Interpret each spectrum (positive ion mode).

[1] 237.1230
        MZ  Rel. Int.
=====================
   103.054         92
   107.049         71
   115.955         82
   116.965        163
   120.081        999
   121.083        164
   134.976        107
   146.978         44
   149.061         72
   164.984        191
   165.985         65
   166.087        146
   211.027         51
C12H17N2O3+; most likely C12H16N2O3 as [M+H]+. No structure assigned. Likely class: Carboxylic acids and derivatives. A better scan would help confirm this. tR 1.0 min.
Fragment ions: 103.054: C8H7+ (loss of C4H10N2O3); 107.049: C7H7O+ (loss of C5H10N2O2); 120.081: C8H10N+ (loss of C4H7NO3)

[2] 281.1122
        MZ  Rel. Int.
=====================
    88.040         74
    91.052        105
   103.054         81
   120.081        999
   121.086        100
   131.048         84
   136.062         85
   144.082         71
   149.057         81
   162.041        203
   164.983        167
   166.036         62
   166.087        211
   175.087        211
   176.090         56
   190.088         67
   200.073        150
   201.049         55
Fragments with one fitting formula: 166.087 C9H12NO2+, 136.062 C5H6N5+, 120.081 C8H10N+, 103.054 C8H7+. Candidate ion formulas, none certain: C13H17N2O5+, score 0.12. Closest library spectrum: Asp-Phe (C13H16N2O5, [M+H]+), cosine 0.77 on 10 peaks; too weak to name it. tR 1.0 min.

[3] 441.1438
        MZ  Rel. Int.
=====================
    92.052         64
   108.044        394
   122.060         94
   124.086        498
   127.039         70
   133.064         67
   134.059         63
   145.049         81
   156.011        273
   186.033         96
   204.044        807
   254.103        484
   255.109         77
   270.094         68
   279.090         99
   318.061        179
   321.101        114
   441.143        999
Likely Cc1cc(C)nc(NS(=O)(=O)c2ccc(NC3OC(CO)C(O)C(O)C3O)cc2)n1 (C18H24N4O7S, [M+H]+). Likely class: Benzene and substituted derivatives. tR 1.1 min.
Fragment ions: 108.044: C6H6NO+; 122.060: C7H8NO+; 127.039: C6H7O3+; 133.064: C9H9O+; 145.049: C6H9O4+; 156.011: C6H6NO2S+; 254.103: C12H16NO5+ (piece *c1ccc(NC2OC(CO)C(O)C(O)C2O)cc1); 255.109: C10H15N4O4+ (loss of C8H10O3S); 270.094: C16H16NOS+ (loss of C2H9N3O6); 279.090: C12H15N4O2S+ (piece *Nc1ccc(S(=O)(=O)Nc2nc(C)cc(C)n2)cc1); 318.061: C15H12NO7+ (loss of C3H13N3S); 441.143: C18H25N4O7S+ precursor
Chance of each structure for C18H24N4O7S [M+H]+: 76% Cc1cc(C)nc(NS(=O)(=O)c2ccc(NC3OC(CO)C(O)C(O)C3O)cc2)n1; 24% not listed

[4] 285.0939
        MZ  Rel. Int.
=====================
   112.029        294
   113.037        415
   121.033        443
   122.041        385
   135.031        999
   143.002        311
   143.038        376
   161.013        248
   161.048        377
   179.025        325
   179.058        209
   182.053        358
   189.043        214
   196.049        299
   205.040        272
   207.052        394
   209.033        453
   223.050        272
No formula scored well. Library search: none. tR 1.2 min.

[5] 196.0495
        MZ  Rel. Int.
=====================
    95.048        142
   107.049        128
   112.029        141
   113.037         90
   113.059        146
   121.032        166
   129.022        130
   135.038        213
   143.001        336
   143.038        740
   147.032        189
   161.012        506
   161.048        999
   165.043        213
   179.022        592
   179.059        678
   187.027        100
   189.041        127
Reads as calcium adduct ion (CaC5H13N2O2Na+). tR 1.3 min.

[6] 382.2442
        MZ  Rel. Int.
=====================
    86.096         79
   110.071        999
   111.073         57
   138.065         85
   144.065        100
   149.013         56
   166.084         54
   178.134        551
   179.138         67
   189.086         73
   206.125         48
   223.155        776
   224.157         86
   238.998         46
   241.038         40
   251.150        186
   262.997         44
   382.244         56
[M+H]+ of C18H31N5O4; a weak lead is CCC(C)C(NC(=O)C(NC(=O)C(N)Cc1cnc[nH]1)C(C)CC)C(=O)O or something close to it. Likely class: Polypeptides. tR 1.5 min.
Fragment ions: 86.096: C5H12N+; 110.071: C5H8N3+; 144.065: C6H10NO3+; 178.134: C10H16N3+; 206.125: C6H16N5O3+ (loss of C12H16O); 223.155: C11H19N4O+ (loss of C7H13NO3); 251.150: C12H19N4O2+ (loss of C6H13NO2); 382.244: C18H32N5O4+ precursor
Chance of each structure for C18H31N5O4 [M+H]+: 16% CC(C)CC(NC(=O)C(CC(C)C)NC(=O)C(N)Cc1cnc[nH]1)C(=O)O; 8% CCC(C)C(NC(=O)C(CC(C)C)NC(=O)C(N)Cc1cnc[nH]1)C(=O)O; 8% CCC(C)C(NC(=O)C(NC(=O)C(N)Cc1cnc[nH]1)C(C)CC)C(=O)O; 6% CCC(C)C(NC(=O)C(N)Cc1cnc[nH]1)C(=O)NC(CC(C)C)C(=O)O; 62% not listed

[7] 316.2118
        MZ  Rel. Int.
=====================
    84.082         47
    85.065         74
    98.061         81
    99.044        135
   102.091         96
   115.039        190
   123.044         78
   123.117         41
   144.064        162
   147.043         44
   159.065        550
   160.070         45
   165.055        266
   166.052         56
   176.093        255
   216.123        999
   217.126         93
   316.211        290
C16H30NO5+; most likely C16H29NO5 as [M+H]+. No structure assigned. tR 1.5 min.
Fragment ions: 84.082: C5H10N+; 85.065: C5H9O+; 99.044: C5H7O2+; 102.091: C5H12NO+; 115.039: C5H7O3+; 123.044: C7H7O2+ (loss of C9H23NO3); 123.117: C9H15+ (loss of C7H15NO5); 147.043: C9H7O2+ (loss of C7H23NO3); 159.065: C7H11O4+ (loss of C9H19NO); 165.055: C9H9O3+ (loss of C7H21NO2); 176.093: C7H14NO4+ (loss of C9H16O); 216.123: C10H18NO4+ (loss of C6H12O); 316.211: C16H30NO5+ precursor
Chance of each structure for C16H29NO5 [M+H]+: 44% COC(=O)CCC(=O)OCCN1C(C)(C)CC(O)CC1(C)C; 19% C=C(CC(=O)OC)OOCCN1C(C)(C)CC(O)CC1(C)C; 37% not listed

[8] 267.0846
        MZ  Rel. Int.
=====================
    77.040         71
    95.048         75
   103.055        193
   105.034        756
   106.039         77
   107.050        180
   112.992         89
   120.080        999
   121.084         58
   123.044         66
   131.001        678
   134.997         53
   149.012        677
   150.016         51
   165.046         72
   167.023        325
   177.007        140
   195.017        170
Fragments with one fitting formula: 123.044 C7H7O2+, 120.080 C8H10N+. No formula scored well. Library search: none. tR 1.7 min.

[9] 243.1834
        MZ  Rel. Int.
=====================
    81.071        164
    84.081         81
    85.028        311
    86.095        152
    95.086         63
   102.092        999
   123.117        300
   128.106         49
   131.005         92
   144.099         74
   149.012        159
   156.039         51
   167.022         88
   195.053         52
Fragments with one fitting formula: 102.092 C5H12NO+, 95.086 C7H11+, 84.081 C5H10N+. No formula scored well. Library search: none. tR 1.8 min.

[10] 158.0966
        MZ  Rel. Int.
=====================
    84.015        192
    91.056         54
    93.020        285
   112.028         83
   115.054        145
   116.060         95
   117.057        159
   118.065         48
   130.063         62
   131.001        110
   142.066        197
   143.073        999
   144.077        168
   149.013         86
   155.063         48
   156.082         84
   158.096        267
C11H12N+; most likely C11H11N as [M+H]+. No structure assigned. A better scan would help confirm this. tR 1.9 min.
Fragment ions: 115.054: C9H7+ (loss of C2H5N); 117.057: C8H7N+•; 118.065: C8H8N+ (loss of C3H4); 142.066: C10H8N+ (loss of CH4); 143.073: C10H9N+•; 158.096: C11H12N+ precursor

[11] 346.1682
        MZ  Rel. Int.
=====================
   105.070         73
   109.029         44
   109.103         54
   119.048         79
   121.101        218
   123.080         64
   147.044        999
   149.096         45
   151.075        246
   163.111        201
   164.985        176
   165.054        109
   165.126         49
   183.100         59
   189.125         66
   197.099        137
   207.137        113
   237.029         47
Fragments with one fitting formula: 163.111 C11H15O+, 123.080 C8H11O+, 121.101 C9H13+, 105.070 C8H9+. Candidate ion formulas, none certain: C16H28NO5S+, score 0.42. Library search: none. tR 1.9 min.

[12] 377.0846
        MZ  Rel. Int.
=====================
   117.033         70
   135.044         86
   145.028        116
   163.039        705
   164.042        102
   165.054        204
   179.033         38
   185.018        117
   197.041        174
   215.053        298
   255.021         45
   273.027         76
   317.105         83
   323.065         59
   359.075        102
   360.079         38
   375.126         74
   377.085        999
Tentatively Chlorogenic Acid, O=C(C=Cc1ccc(O)c(O)c1)OC1CC(O)(C(=O)O)CC(O)C1O (C16H18O9, [M+Na]+). Likely class: Organooxygen compounds. tR 2.1 min.
Fragment ions: 117.033: C8H5O+; 135.044: C8H7O2+; 145.028: C9H5O2+; 163.039: C9H7O3+; 165.054: C9H9O3+; 179.033: C9H7O4+ (loss of C7H11NaO5); 197.041: C7H10NaO5+ (loss of C9H8O4); 215.053: C7H12NaO6+ (loss of C9H6O3); 359.075: C16H16NaO8+ (loss of H2O); 377.085: C16H18NaO9+ precursor
Chance of each structure for C16H18O9 [M+Na]+: 69% Chlorogenic Acid, O=C(C=Cc1ccc(O)c(O)c1)OC1CC(O)(C(=O)O)CC(O)C1O; 5% Cryptochlorogenic acid, O=C(C=Cc1ccc(O)c(O)c1)OC1C(O)CC(O)(C(=O)O)CC1O; 3% 1-Caffeoylquinic acid, O=C(C=Cc1ccc(O)c(O)c1)OC1(C(=O)O)CC(O)C(O)C(O)C1; 23% not listed

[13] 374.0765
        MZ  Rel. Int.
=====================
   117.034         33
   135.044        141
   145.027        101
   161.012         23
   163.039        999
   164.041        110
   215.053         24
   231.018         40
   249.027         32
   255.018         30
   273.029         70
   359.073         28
No formula scored well. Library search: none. tR 2.1 min.

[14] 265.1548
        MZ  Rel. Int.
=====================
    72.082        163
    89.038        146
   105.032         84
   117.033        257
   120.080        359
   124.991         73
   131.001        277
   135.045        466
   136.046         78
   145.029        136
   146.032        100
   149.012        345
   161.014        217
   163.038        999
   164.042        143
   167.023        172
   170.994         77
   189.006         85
[M+H]+ of C14H20N2O3; a weak lead is Valylphenylalanine, CC(C)C(N)C(=O)NC(Cc1ccccc1)C(=O)O or something close to it. Likely class: Carboxylic acids and derivatives. tR 2.1 min.
Fragment ions: 72.082: C4H10N+ (loss of C10H11NO3); 89.038: C7H5+ (loss of C7H16N2O3); 117.033: C8H5O+ (loss of C6H16N2O2); 120.080: C8H10N+ (loss of C6H11NO3); 135.045: C8H7O2+ (loss of C6H14N2O); 145.029: C9H5O2+ (loss of C5H16N2O); 163.038: C9H7O3+ (loss of C5H14N2)

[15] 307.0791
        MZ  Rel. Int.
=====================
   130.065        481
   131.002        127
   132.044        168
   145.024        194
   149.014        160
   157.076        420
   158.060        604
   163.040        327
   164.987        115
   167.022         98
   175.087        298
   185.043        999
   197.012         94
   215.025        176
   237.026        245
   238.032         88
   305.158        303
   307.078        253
The ion is C13H16NaO7+. This ion alone may not settle the call. Some main peaks are unassigned, so the spectrum may be mixed. tR 2.2 min.

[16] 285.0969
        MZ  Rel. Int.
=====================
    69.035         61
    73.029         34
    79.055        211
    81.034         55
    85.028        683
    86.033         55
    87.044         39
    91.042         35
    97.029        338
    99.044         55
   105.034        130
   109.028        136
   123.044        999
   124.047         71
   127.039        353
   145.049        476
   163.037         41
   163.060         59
[M+H]+ of C13H16O7; probably Benzoyl-beta-D-glucoside, O=C(OC1OC(CO)C(O)C(O)C1O)c1ccccc1 or a near isomer. Likely class: Organooxygen compounds. tR 2.2 min.
Fragment ions: 79.055: C6H7+; 81.034: C5H5O+; 85.028: C4H5O2+; 97.029: C5H5O2+ (loss of C8H12O5); 99.044: C5H7O2+ (loss of C8H10O5); 105.034: C7H5O+ (loss of C6H12O6); 109.028: C6H5O2+ (loss of C7H12O5); 123.044: C7H7O2+ (loss of C6H10O5); 127.039: C6H7O3+ (loss of C7H10O4); 145.049: C6H9O4+ (loss of C7H8O3); 163.060: C6H11O5+ (loss of C7H6O2)
Chance of each structure for C13H16O7 [M+H]+: 75% Benzoyl-beta-D-glucoside, O=C(OC1OC(CO)C(O)C(O)C1O)c1ccccc1; 25% not listed

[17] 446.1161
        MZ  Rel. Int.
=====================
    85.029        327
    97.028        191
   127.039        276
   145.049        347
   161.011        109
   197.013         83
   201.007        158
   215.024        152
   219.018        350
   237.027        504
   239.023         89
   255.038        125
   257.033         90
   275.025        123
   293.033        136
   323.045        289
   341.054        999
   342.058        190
Fragments with one fitting formula: 145.049 C6H9O4+, 127.039 C6H7O3+, 97.028 C5H5O2+, 85.029 C4H5O2+. No formula scored well. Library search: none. tR 2.2 min.

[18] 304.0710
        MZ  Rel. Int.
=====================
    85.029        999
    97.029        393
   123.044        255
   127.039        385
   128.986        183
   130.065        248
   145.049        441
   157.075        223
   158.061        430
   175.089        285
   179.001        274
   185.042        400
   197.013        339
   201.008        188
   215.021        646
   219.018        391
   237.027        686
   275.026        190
Likely metal adduct ion. tR 2.2 min.

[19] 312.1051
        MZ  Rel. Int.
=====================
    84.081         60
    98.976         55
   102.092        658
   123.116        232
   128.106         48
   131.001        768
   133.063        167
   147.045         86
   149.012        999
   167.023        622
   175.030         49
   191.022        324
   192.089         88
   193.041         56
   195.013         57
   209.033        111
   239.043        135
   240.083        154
Best ion formula, uncertain: C12H19NNaO7+. This ion alone may not settle the call. tR 2.3 min.

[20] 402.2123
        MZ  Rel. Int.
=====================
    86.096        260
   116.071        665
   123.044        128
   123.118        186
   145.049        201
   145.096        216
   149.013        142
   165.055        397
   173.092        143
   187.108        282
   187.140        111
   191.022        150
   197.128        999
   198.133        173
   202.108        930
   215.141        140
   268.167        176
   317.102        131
C19H32NO8+; most likely C19H31NO8 as [M+H]+. No structure assigned. A better scan would help confirm this. tR 2.4 min.
Fragment ions: 86.096: C5H12N+; 116.071: C5H10NO2+; 123.044: C7H7O2+; 123.118: C9H15+; 145.049: C6H9O4+; 165.055: C9H9O3+; 191.022: C9H5NO4+•; 202.108: C9H16NO4+; 268.167: C15H24O4+•
Chance of each structure for C19H31NO8 [M+H]+: 16% CC1(C)CC(OC(=O)CCC(=O)O)CC(C)(C)N1CCOC(=O)CCC(=O)O (in silico); 84% not listed

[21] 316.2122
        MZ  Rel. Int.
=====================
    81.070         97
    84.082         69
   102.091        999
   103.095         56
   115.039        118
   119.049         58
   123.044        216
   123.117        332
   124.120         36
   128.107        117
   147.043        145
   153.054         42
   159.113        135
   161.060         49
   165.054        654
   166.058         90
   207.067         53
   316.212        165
C16H30NO5+; most likely C16H29NO5 as [M+H]+. No structure assigned. A better scan would help confirm this. tR 2.4 min.
Fragment ions: 81.070: C6H9+; 102.091: C5H12NO+; 115.039: C5H7O3+; 119.049: C8H7O+ (loss of C8H23NO4); 123.044: C7H7O2+ (loss of C9H23NO3); 123.117: C9H15+ (loss of C7H15NO5); 128.107: C7H14NO+ (loss of C9H16O4); 147.043: C9H7O2+ (loss of C7H23NO3); 153.054: C8H9O3+ (loss of C8H21NO2); 161.060: C10H9O2+ (loss of C6H21NO3); 165.054: C9H9O3+ (loss of C7H21NO2); 316.212: C16H30NO5+ precursor
Chance of each structure for C16H29NO5 [M+H]+: 9% COC(=O)CCC(=O)OCCN1C(C)(C)CC(O)CC1(C)C; 3% CC1(C)CC(OC(=O)CCCC(=O)O)CC(C)(C)N1CCO (in silico); 88% not listed

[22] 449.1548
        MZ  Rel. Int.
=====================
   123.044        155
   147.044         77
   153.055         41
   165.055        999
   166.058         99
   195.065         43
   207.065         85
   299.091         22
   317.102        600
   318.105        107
Fragments with one fitting formula: 123.044 C7H7O2+. Candidate ion formulas, none certain: C21H25N2O9+, score 0.48. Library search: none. tR 2.4 min.

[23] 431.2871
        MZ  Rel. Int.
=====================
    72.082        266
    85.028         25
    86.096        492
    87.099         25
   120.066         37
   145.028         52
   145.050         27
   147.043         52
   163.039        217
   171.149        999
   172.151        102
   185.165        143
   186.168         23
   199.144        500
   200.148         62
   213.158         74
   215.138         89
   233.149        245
C20H39N4O6+; most likely C20H38N4O6 as [M+H]+. No structure assigned. tR 2.5 min.
Fragment ions: 86.096: C5H12N+; 145.028: C9H5O2+; 163.039: C9H7O3+; 171.149: C9H19N2O+; 185.165: C10H21N2O+; 199.144: C10H19N2O2+; 215.138: C10H19N2O3+; 233.149: C10H21N2O4+ (loss of C10H18N2O2)
Chance of each structure for C20H38N4O6 [M+H]+: 8% CC(C)CC(NC(=O)C(NC(=O)C(N)C(C)C)C(C)C)C(=O)NC(C(=O)O)C(C)O (in silico); 5% CCC(C)C(NC(=O)C(NC(=O)C(N)C(C)C)C(C)C)C(=O)NC(C(=O)O)C(C)O (in silico); 87% not listed

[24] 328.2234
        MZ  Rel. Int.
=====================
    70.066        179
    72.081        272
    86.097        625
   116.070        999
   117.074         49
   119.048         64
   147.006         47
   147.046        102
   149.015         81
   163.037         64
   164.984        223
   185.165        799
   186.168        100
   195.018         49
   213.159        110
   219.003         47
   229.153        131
[M+H]+ of C16H29N3O4; a weak lead is Leu-Val-Pro, CC(C)CC(N)C(=O)NC(C(=O)N1CCCC1C(=O)O)C(C)C or something close to it. Likely class: Carboxylic acids and derivatives. tR 2.5 min.
Fragment ions: 72.081: C4H10N+; 86.097: C5H12N+; 116.070: C5H10NO2+; 119.048: C8H7O+; 185.165: C10H21N2O+ (loss of C6H9NO3); 213.159: C11H21N2O2+ (loss of C5H9NO2)
Chance of each structure for C16H29N3O4 [M+H]+: 10% Ile-Val-Pro, CCC(C)C(N)C(=O)NC(C(=O)N1CCCC1C(=O)O)C(C)C; 8% Val-Ile-Pro, CCC(C)C(NC(=O)C(N)C(C)C)C(=O)N1CCCC1C(=O)O; 6% Leu-Val-Pro, CC(C)CC(N)C(=O)NC(C(=O)N1CCCC1C(=O)O)C(C)C; 4% Val-Leu-Pro, CC(C)CC(NC(=O)C(N)C(C)C)C(=O)N1CCCC1C(=O)O; 72% not listed

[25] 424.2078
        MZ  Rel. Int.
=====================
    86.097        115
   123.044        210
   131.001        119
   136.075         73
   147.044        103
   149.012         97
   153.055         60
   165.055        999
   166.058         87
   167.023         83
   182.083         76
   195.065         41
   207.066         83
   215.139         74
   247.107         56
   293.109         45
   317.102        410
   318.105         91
[M+H]+ of C20H29N3O7; a weak lead is Glu-Leu-Tyr, CC(C)CC(NC(=O)C(N)CCC(=O)O)C(=O)NC(Cc1ccc(O)cc1)C(=O)O or something close to it. tR 2.5 min.
Fragment ions: 86.097: C5H12N+; 123.044: C7H7O2+; 147.044: C9H7O2+; 153.055: C8H9O3+; 165.055: C9H9O3+; 195.065: C10H11O4+; 215.139: C10H19N2O3+; 247.107: C13H15N2O3+ (loss of C7H15NO4); 317.102: C17H17O6+ (loss of C3H13N3O)
Chance of each structure for C20H29N3O7 [M+H]+: 6% Leu-Glu-Tyr, CC(C)CC(N)C(=O)NC(CCC(=O)O)C(=O)NC(Cc1ccc(O)cc1)C(=O)O; 4% Glu-Leu-Tyr, CC(C)CC(NC(=O)C(N)CCC(=O)O)C(=O)NC(Cc1ccc(O)cc1)C(=O)O; 90% not listed

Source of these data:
Source given for the study: food metagenome
Acquired on: maXis
Sample: method: C18 RP-UHPLC, Bruker maXis Impact Q-TOF, positive mode LC-MS/MS; material: food and beverage; extract: ethanol
Data set: Global Foodomics dataset 3500
Keywords: food
